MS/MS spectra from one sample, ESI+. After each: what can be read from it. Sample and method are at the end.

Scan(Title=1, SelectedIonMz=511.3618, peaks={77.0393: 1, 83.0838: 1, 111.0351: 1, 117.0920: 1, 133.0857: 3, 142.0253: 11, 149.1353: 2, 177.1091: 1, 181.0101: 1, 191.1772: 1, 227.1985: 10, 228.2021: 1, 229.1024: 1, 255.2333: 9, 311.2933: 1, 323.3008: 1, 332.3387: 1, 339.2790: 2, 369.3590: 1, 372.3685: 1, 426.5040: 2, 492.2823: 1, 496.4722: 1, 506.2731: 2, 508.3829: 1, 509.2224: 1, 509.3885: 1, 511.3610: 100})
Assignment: Tentative composition C27H52NaO7+. Another ion of the same compound would help confirm this. Elutes at 437 s.

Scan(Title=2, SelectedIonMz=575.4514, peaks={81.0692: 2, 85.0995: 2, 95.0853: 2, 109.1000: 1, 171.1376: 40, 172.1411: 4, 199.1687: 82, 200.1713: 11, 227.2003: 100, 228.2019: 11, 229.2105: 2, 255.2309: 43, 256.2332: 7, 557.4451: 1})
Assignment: Likely CCCCCCCCCCCC(=O)OCCOCCOCCOCCOCCOC(=O)CCCCCCCCC or a close isomer (C32H62O8, [M+H]+). Likely class: Glycerolipids. Elutes at 443 s.
Candidates for C32H62O8 [M+H]+, with the chance of each: CCCCCCCCCCCC(=O)OCCOCCOCCOCCOCCOC(=O)CCCCCCCCC (71%) | none of these (29%)
Annotated peaks: 171.1376 C10H19O2+ | 199.1687 C12H23O2+ | 227.2003 C14H27O2+ | 255.2309 C16H31O2+

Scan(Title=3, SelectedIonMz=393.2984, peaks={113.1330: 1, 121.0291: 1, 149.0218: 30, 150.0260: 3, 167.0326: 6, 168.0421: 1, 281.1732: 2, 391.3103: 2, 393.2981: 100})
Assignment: Tentative composition C24H41O4+. This scan alone may not settle the call. Elutes at 436 s.

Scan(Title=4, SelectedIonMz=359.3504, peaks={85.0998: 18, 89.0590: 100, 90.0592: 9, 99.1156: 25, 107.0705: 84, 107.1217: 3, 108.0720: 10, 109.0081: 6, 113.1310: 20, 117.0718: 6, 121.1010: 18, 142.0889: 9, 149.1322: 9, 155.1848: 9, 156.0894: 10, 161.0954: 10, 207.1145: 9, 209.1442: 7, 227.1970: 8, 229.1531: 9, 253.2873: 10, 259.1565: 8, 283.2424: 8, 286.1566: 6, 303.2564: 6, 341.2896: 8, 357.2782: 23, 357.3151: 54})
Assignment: Tentative composition C22H47O3+. This scan alone may not settle the call. Elutes at 451 s.
Candidates for C22H46O3 [M+H]+, with the chance of each: 2-(2-octadecoxyethoxy)ethanol, CCCCCCCCCCCCCCCCCCOCCOCCO (11%) | 2-methoxy-3-octadecoxypropan-1-ol, CCCCCCCCCCCCCCCCCCOCC(CO)OC (10%) | 2-[2-(16-methylheptadecoxy)ethoxy]ethanol, CC(C)CCCCCCCCCCCCCCCOCCOCCO (6%) | 1-methoxy-3-octadecoxypropan-2-ol, CCCCCCCCCCCCCCCCCCOCC(O)COC (6%) | none of these (67%)
Annotated peaks: 99.1156 C7H15+ | 107.0705 C4H11O3+ | 121.1010 C9H13+ | 149.1322 C11H17+ | 253.2873 C18H37+ (C4H10O3 lost)

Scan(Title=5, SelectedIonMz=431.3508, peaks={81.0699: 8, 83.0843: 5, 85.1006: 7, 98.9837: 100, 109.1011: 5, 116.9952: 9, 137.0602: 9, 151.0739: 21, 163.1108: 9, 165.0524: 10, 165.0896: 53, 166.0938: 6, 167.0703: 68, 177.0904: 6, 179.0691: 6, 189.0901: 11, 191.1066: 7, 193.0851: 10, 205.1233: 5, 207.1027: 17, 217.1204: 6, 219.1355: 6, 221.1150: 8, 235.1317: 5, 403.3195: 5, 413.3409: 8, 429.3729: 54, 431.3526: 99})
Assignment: Tentative composition C28H47O3+. This scan alone may not settle the call. Elutes at 495 s.

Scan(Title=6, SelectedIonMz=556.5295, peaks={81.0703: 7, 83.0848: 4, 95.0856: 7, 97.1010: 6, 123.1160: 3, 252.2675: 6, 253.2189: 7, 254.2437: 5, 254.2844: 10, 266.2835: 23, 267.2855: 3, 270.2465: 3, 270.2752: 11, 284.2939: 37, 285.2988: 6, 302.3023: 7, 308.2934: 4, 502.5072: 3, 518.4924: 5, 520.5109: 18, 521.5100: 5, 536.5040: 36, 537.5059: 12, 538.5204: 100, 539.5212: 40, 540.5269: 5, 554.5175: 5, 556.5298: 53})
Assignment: Probably Cer 34:0;O3, C34H69NO4, as [M+H]+. Elutes at 495 s.
Annotated peaks: 81.0703 C6H9+ | 83.0848 C6H11+ | 95.0856 C7H11+ | 97.1010 C7H13+ | 252.2675 C17H34N+ | 254.2844 C17H36N+ | 266.2835 C18H36N+ | 284.2939 C18H38NO+ | 520.5109 C34H66NO2+ (2 H2O lost) | 538.5204 C34H68NO3+ (H2O lost) | 556.5298 precursor

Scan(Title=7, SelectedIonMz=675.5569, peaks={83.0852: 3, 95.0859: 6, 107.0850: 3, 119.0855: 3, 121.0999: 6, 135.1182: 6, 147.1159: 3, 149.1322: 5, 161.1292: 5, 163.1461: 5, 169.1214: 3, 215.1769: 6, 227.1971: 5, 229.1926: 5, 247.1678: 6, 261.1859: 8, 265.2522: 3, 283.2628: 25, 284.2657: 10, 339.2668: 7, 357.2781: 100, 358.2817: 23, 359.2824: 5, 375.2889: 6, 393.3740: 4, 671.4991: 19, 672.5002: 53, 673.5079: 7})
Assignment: Tentative composition C42H75O6+. Elutes at 462 s.
Candidates for C42H74O6 [M+H]+, with the chance of each: CCCCCCC(O)CCCCCCCCCCC(=O)OC1CCC2(C)C(CCC3C2CC(O)C2(C)C(C(C)CCC(=O)O)CCC32)C1 (in silico) (7%) | CCCCCCC(O)CCCCCCCCCCC(=O)OC1CCC2(C)C(C1)CC(O)C1C2CCC2(C)C(C(C)CCC(=O)O)CCC12 (in silico) (6%) | none of these (87%)
Annotated peaks: 95.0859 C7H11+ | 121.0999 C9H13+ | 149.1322 C11H17+ | 247.1678 C16H23O2+ | 261.1859 C17H25O2+ | 283.2628 C18H35O2+ | 339.2668 C24H35O+ | 357.2781 C24H37O2+ | 375.2889 C24H39O3+

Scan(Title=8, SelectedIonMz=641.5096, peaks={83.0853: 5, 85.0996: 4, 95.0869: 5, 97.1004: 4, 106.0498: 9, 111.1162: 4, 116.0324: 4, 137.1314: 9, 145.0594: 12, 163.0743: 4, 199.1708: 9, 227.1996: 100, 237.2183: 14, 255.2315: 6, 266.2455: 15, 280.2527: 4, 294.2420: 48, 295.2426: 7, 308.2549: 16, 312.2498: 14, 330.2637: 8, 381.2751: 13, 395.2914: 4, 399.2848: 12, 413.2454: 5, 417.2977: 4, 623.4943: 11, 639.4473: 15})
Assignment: [M+H]+ of C36H68N2O7; a weak lead is CCCCCCCCCCCCCCCCCCC(=O)OC(CCCCC)CCCCCC(=O)NCC(=O)NC(CO)C(=O)O or something close to it. Likely class: Carboxylic acids and derivatives. Elutes at 465 s.
Annotated peaks: 83.0853 C6H11+ | 97.1004 C7H13+ | 106.0498 C3H8NO3+ | 111.1162 C8H15+ | 137.1314 C10H17+ | 163.0743 C10H11O2+ | 227.1996 C14H27O2+ | 255.2315 C16H31O2+ | 294.2420 C18H32NO2+ | 330.2637 C18H36NO4+ | 381.2751 C21H37N2O4+ | 395.2914 C22H39N2O4+ | 399.2848 C21H39N2O5+ | 417.2977 C21H41N2O6+ | 623.4943 C36H67N2O6+ (H2O lost)

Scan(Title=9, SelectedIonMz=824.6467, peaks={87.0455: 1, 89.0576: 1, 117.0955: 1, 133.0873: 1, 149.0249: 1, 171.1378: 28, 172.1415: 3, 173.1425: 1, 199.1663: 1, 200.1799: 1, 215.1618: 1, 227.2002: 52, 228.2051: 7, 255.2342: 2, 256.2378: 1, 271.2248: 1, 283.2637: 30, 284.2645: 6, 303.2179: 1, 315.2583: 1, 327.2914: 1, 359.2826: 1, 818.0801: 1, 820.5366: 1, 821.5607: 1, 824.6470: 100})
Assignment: Likely formula C44H86O12 ([M+NH4]+, ion C44H90NO12+). Elutes at 439 s.
Candidates for C44H86O12 [M+NH4]+, with the chance of each: CCCCCCCCCCCCCC(=O)OCCOCCOCCOCCOCCOCCOCCOCCOCCOC(=O)CCCCCCCCCCC (in silico) (19%) | none of these (81%)
Annotated peaks: 171.1378 C10H19O2+ | 227.2002 C14H27O2+ | 283.2637 C18H35O2+ | 824.6470 precursor

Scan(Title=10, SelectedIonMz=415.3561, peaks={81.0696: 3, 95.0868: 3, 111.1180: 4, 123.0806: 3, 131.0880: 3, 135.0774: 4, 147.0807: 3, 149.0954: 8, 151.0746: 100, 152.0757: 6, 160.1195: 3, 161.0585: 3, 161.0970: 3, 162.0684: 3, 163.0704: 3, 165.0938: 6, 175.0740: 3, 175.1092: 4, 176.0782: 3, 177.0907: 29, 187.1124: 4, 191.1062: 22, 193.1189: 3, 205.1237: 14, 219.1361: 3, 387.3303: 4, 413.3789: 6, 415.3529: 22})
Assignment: Tentative composition C28H47O2+. Elutes at 488 s.
Candidates for C28H46O2 [M+H]+, with the chance of each: CC(C)=CCCC(C)CCCC(C)CCCC1(C)CCc2cc(O)c(C)c(C)c2O1 (22%) | CC(C)=CCCC(C)CCCC(C)CCCC1(C)CCc2c(C)c(O)cc(C)c2O1 (13%) | none of these (65%)
Annotated peaks: 149.0954 C10H13O+ | 151.0746 C9H11O2+ | 177.0907 C11H13O2+ | 187.1124 C13H15O+ | 191.1062 C12H15O2+ | 415.3529 precursor

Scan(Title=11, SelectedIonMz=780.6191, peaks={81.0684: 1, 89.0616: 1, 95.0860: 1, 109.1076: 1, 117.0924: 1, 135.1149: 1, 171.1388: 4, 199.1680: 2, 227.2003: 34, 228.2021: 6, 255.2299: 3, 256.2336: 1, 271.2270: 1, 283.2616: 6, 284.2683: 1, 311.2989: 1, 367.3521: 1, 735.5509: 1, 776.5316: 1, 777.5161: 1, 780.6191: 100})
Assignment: Tentative composition C42H86NO11+. Elutes at 447 s.
Candidates for C42H82O11 [M+NH4]+, with the chance of each: CCCCCCCCCCCCCC(=O)OCCOCCOCCOCCOCCOCCOCCOCCOC(=O)CCCCCCCCCCC (in silico) (14%) | none of these (86%)
Annotated peaks: 171.1388 C10H19O2+ | 199.1680 C12H23O2+ | 227.2003 C14H27O2+ | 255.2299 C16H31O2+ | 283.2616 C18H35O2+ | 780.6191 precursor

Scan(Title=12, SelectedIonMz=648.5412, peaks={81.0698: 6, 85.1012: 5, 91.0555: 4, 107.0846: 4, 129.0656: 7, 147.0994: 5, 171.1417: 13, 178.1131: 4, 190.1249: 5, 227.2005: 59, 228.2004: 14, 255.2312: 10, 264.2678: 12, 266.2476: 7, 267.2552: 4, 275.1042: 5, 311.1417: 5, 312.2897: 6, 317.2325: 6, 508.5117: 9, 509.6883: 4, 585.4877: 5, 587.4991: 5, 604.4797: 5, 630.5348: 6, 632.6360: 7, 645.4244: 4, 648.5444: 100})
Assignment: By mass alone: 129.0656 C5H9N2O2+, 107.0846 C8H11+, 85.1012 C6H13+, 81.0698 C6H9+. Elutes at 475 s.

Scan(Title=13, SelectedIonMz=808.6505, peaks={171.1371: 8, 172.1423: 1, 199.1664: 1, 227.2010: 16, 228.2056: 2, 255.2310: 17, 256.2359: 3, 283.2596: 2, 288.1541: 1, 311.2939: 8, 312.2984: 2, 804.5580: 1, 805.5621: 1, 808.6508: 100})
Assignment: Tentative composition C44H90NO11+. The call may need more than this one scan. Elutes at 477 s.
Annotated peaks: 171.1371 C10H19O2+ | 227.2010 C14H27O2+ | 255.2310 C16H31O2+ | 311.2939 C20H39O2+ | 808.6508 precursor

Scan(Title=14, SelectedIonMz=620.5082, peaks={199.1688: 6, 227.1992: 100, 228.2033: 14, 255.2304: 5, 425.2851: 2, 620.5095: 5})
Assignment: [M+NH4]+ of C34H66O8; a weak lead is CCCCCCCCCCCC(=O)OCCOCCOCCOCCOCCOC(=O)CCCCCCCCCCC or something close to it. Likely class: Fatty Acyls. Elutes at 474 s.
Candidates for C34H66O8 [M+NH4]+, with the chance of each: CCCCCCCCCCCC(=O)OCCOCCOCCOCCOCCOC(=O)CCCCCCCCCCC (57%) | none of these (43%)
Annotated peaks: 199.1688 C12H23O2+ | 227.1992 C14H27O2+ | 255.2304 C16H31O2+ | 620.5095 precursor

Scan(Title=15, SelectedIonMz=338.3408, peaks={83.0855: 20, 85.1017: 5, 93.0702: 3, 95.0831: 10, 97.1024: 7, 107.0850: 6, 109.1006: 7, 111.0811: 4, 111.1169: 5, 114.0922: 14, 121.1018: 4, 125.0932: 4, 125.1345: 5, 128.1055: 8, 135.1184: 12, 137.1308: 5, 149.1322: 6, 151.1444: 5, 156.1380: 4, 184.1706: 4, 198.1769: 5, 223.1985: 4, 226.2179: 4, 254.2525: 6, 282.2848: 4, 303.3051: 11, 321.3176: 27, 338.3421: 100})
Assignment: Ion formula C22H44NO+; adduct and structure open. This scan alone may not settle the call. Elutes at 442 s.

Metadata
Species: Homo sapiens
Instrument: maXis
Sample: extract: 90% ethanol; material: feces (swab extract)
Title: AMG 500 09202016
